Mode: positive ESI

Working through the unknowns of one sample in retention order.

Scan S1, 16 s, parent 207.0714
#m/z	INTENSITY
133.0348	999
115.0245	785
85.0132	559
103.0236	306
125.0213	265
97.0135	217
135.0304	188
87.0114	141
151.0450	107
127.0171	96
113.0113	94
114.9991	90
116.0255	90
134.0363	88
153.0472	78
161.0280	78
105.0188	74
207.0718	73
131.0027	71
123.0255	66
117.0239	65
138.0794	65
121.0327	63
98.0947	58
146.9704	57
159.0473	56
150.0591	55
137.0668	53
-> No confident formula. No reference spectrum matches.

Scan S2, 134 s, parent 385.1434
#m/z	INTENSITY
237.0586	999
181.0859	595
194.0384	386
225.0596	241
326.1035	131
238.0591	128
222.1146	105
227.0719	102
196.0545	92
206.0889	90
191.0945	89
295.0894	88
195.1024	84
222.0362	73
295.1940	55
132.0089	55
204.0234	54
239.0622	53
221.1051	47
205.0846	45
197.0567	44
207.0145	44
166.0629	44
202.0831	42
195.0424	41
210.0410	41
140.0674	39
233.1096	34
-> Ion formula probably C17H25N2O6S+.
Peak formulas, by exact mass: 295.0894: C17H15N2OS+; 237.0586: C12H13O3S+; 222.1146: C15H14N2+•; 195.1024: C11H15O3+; 181.0859: C10H13O3+

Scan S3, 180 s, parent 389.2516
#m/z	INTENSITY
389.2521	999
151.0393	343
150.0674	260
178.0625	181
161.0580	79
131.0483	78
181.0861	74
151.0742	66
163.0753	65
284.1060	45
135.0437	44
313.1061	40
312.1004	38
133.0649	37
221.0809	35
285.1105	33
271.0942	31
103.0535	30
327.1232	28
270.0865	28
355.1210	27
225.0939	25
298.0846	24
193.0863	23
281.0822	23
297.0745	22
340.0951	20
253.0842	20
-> Candidate ion formulas, none certain: C18H38NaO7+ (54% of fragment height). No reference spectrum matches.

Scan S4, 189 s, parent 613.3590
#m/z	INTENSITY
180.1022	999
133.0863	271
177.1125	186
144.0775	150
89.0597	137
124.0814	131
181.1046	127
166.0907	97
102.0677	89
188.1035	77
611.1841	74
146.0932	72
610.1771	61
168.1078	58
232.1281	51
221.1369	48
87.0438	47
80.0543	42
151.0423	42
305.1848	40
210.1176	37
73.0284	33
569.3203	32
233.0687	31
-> Fragments with one fitting formula: 133.0863 C6H13O3+, 89.0597 C4H9O2+. No confident formula. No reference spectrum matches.

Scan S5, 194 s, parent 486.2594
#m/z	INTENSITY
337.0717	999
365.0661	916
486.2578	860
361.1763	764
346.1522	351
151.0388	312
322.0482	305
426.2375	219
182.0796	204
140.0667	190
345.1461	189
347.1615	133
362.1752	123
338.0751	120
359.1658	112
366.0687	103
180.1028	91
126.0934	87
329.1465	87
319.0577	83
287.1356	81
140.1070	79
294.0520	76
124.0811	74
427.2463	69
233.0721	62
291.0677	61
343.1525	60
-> Mass differences fit C2H4O2 to 426.2375. Fragments with one fitting formula: 151.0388 C8H7O3+, 140.1070 C8H14NO+. No confident formula. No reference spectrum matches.

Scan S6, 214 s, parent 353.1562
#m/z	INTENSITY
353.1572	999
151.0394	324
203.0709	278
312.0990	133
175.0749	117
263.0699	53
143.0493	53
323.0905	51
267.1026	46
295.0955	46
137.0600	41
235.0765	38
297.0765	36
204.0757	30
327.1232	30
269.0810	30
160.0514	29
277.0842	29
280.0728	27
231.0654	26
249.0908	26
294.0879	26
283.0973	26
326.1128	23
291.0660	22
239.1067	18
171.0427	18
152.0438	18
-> Likely calcium adduct ion: CaC16H29N2O2S+.

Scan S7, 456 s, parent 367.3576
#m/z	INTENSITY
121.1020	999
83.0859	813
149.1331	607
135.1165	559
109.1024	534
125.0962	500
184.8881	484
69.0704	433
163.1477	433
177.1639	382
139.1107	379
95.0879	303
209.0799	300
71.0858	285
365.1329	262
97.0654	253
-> Tentatively the lipid FA 24:1 (C24H46O2, [M+H]+).
Peak formulas, by exact mass: 177.1639: C13H21+; 163.1477: C12H19+; 149.1331: C11H17+; 135.1165: C10H15+; 125.0962: C8H13O+; 121.1020: C9H13+; 97.0654: C6H9O+; 83.0859: C6H11+; 71.0858: C5H11+; 69.0704: C5H9+
